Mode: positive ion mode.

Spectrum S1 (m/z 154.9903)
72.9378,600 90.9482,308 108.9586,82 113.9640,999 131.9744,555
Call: Likely inorganic or metal-containing ion. Retention time: 1.2 min.

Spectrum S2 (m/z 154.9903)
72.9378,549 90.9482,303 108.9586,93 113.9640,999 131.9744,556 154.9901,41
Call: Likely inorganic or metal-containing ion. Retention time: 1.5 min.

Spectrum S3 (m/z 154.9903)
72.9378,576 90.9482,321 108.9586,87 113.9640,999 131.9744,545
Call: Likely inorganic or metal-containing ion. Retention time: 1.9 min.

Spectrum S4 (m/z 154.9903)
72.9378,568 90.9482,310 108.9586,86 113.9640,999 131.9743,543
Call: Likely inorganic or metal-containing ion. Retention time: 2.3 min.

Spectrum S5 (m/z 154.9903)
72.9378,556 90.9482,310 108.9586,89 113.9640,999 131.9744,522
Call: Likely inorganic or metal-containing ion. Retention time: 2.6 min.

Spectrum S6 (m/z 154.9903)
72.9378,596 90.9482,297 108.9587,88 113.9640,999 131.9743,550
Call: Likely inorganic or metal-containing ion. Retention time: 3.0 min.

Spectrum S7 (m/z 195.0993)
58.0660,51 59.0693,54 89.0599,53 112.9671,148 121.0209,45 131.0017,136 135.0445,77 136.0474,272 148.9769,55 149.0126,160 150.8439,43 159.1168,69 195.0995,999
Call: Small ions: 89.0599 C4H9O2+. Possible markers: 89.0599 (polyethylene glycol unit). Retention time: 3.2 min.

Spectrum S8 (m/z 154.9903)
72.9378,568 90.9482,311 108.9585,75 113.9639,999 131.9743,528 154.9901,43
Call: Likely inorganic or metal-containing ion. Retention time: 3.4 min.

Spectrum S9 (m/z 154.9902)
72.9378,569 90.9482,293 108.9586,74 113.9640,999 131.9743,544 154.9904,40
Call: Likely inorganic or metal-containing ion. Retention time: 3.7 min.

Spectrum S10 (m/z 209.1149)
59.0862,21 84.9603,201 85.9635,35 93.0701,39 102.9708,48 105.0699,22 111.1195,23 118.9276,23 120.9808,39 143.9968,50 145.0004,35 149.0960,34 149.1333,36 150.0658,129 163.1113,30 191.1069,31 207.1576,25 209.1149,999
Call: Ion formula probably C10H18NaO3+. A better scan would help confirm this. Retention time: 3.7 min.

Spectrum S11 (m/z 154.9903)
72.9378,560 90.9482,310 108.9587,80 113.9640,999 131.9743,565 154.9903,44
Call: Likely inorganic or metal-containing ion. Retention time: 4.0 min.

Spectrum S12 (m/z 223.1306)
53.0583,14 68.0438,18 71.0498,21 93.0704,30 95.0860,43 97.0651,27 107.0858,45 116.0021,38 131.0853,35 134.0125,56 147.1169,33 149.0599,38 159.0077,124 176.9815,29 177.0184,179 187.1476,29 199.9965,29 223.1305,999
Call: Small ions: 97.0651 C6H9O+, 95.0860 C7H11+. Retention time: 4.2 min.

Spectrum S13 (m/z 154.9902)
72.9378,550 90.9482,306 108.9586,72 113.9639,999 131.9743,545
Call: Likely inorganic or metal-containing ion. Retention time: 4.4 min.

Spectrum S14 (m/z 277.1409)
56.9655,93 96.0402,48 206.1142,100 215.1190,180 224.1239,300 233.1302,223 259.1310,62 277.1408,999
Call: The ion is C14H22NaO4+. Another ion of the same compound would help confirm this. Retention time: 4.7 min.

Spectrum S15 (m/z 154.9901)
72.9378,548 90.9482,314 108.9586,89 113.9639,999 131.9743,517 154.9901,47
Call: Likely inorganic or metal-containing ion. Retention time: 4.7 min.

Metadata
Organism: Mus musculus
Mass spectrometer: Q Exactive
Extract: 80% methanol
Treatment: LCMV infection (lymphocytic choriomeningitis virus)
Material: blood serum
Method: C18 RP UHPLC, Q Exactive, positive mode
Title: Lab Serum Samples 11122019
Tags: Mouse, serum
Repository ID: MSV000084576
